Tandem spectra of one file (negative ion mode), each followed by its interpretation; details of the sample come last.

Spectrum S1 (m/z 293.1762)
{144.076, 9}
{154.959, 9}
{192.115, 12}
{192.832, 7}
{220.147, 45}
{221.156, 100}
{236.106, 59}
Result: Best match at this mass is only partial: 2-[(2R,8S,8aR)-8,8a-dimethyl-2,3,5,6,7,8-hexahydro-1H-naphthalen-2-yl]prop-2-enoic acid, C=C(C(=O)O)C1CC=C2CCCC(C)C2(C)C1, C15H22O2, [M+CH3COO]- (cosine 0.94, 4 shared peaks). Candidate ion formulas, none certain: C17H25O4- (score 0.84, explains 67%). It comes off at 13.1 min. CE 77.

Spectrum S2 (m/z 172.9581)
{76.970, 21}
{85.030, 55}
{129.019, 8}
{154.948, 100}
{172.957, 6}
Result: Reads as inorganic or metal-containing ion. (p = 0.80) The spectrum may be mixed. It comes off at 13.1 min. CE 77.

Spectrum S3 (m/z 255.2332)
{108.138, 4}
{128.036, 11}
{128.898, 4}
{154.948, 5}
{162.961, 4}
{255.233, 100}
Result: Tentative composition C16H31O2-. It comes off at 13.1 min. CE 77.

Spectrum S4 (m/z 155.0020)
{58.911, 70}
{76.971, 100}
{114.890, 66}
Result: Tentative composition C3H7O5S-. It comes off at 13.1 min. CE 77.

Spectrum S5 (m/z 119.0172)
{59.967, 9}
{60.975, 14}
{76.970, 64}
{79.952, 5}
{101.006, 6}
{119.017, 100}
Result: Tentative composition C4H7O2S-. Class: Sulfonyls. (p = 0.51). It comes off at 13.1 min. CE 77.
Assigned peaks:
60.975 = CHOS-
76.970 = CHO2S-
101.006 = C4H5OS-
119.017 = C4H7O2S- (precursor)

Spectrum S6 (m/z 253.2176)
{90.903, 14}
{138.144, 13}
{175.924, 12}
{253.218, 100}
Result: Ion formula C16H29O2-; adduct and structure open. It comes off at 13.1 min. CE 77.

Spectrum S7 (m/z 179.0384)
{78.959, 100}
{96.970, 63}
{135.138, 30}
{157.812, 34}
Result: Reads as inorganic or metal-containing ion. (p = 0.80). It comes off at 13.1 min. CE 77.

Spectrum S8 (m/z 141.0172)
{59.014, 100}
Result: Tentative composition C4H6NaO4-. Another ion of the same compound would help confirm this. (p = 0.67). It comes off at 13.1 min. CE 77.
Assigned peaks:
59.014 = C2H3O2-

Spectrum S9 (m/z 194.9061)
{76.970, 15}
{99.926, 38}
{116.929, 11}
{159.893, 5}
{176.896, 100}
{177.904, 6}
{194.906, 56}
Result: Reads as inorganic or metal-containing ion. (p = 0.80). It comes off at 13.1 min. CE 77.

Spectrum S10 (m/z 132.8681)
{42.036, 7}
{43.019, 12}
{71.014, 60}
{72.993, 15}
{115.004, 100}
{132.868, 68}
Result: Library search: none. Formula: undetermined. The spectrum may be mixed. It comes off at 13.1 min. CE 77.

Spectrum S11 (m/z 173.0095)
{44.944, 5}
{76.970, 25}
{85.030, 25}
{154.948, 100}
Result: Ion formula C6H5O6-; adduct and structure open. Some main peaks are unassigned, so the spectrum may be mixed. It comes off at 13.1 min. CE 77.

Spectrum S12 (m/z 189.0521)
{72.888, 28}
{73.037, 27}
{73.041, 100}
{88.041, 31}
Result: Ion C6H9N2O5-, likely [M-H]- of C6H10N2O5; structure open. Class: Carboxylic acids and derivatives. (p = 0.74). It comes off at 13.1 min. CE 77.
Candidates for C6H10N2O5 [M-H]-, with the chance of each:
Glycyl-dl-aspartic acid, NCC(=O)NC(CC(=O)O)C(=O)O 0.40
NC(=O)CN(CC(=O)O)CC(=O)O 0.03
CC(NC(=O)C(N)C(=O)O)C(=O)O (in silico) 0.03
none of these 0.54
Assigned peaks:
73.041 = C2H5N2O-
88.041 = C3H6NO2-

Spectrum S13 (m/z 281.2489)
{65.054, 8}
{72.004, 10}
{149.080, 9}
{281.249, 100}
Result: Ion formula C18H33O2-; adduct and structure open. It comes off at 13.1 min. CE 77.

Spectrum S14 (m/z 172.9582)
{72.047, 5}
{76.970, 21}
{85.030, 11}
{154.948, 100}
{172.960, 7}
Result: Reads as inorganic or metal-containing ion. (p = 0.80). It comes off at 13.2 min. CE 77.

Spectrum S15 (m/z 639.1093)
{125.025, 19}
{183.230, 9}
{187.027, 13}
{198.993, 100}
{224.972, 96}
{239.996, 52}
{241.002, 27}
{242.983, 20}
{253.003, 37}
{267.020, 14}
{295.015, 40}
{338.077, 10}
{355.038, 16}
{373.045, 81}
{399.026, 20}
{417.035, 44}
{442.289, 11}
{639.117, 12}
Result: Tentative composition C26H23N8O8S2-. A better scan would help confirm this. (p = 0.70). It comes off at 13.2 min. CE 77.
Assigned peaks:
125.025 = C6H5O3-
241.002 = C6H9O8S-

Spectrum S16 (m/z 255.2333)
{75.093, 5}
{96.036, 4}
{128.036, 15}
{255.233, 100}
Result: Tentative composition C16H31O2-. It comes off at 13.2 min. CE 77.

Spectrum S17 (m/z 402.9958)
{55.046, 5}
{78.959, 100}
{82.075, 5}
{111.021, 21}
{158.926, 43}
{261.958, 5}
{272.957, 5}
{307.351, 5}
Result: [M-H]- of C9H14N2O12P2, probably Uridine 5'-diphosphate, O=c1ccn(C2OC(COP(=O)(O)OP(=O)(O)O)C(O)C2O)c(=O)[nH]1. Class: Pyrimidine nucleotides. (p = 0.73). It comes off at 13.2 min. CE 77.
Candidates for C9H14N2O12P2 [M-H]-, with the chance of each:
Uridine 5'-diphosphate, O=c1ccn(C2OC(COP(=O)(O)OP(=O)(O)O)C(O)C2O)c(=O)[nH]1 0.73
none of these 0.27
Assigned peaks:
78.959 = O3P- metaphosphate
111.021 = C4H3N2O2-
272.957 = C5H7O9P2-

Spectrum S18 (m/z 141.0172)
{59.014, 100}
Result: Tentative composition C4H6NaO4-. Another ion of the same compound would help confirm this. (p = 0.65). It comes off at 13.2 min. CE 77.
Assigned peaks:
59.014 = C2H3O2-

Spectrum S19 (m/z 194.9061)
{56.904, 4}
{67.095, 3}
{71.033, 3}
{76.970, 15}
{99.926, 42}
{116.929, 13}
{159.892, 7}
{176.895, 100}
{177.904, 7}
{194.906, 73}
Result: Reads as inorganic or metal-containing ion. (p = 0.80). It comes off at 13.2 min. CE 77.

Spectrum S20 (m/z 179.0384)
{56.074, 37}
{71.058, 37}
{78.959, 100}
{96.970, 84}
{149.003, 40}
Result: Tentative composition C6H11O4S-. A better scan would help confirm this. Some main peaks are unassigned, so the spectrum may be mixed. It comes off at 13.2 min. CE 77.

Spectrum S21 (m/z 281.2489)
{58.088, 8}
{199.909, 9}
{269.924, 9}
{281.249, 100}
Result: Ion formula C18H33O2-; adduct and structure open. It comes off at 13.2 min. CE 77.

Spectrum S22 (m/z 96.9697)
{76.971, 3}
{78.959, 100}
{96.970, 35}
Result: Tentative composition CH2ClO3-. (p = 0.75). It comes off at 13.2 min. CE 77.
Candidates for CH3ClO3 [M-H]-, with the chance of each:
chloromethanetriol, OC(O)(O)Cl 0.37
none of these 0.63
Assigned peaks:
78.959 = CClO2-
96.970 = CH2ClO3- (precursor)

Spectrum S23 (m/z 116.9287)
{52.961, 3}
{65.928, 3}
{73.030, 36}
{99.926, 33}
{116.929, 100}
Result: Reads as inorganic or metal-containing ion. (p = 0.65). It comes off at 13.2 min. CE 77.

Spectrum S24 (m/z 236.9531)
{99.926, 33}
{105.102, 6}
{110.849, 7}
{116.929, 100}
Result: Reads as inorganic or metal-containing ion. (p = 0.65). It comes off at 13.2 min. CE 77.

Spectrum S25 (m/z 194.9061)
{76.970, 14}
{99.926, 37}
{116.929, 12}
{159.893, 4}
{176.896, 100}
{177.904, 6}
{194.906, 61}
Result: Reads as inorganic or metal-containing ion. (p = 0.80). It comes off at 13.2 min. CE 77.

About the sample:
Organism: Escherichia coli
Acquired on: Thermo Orbitrap Exploris 240
This injection: material: bacterial cell pellet; time: 2 h; treatment: untreated growth control; strain: clinical isolate; sample source: E coli bacteria medium supernatant; timepoint: 2h
Data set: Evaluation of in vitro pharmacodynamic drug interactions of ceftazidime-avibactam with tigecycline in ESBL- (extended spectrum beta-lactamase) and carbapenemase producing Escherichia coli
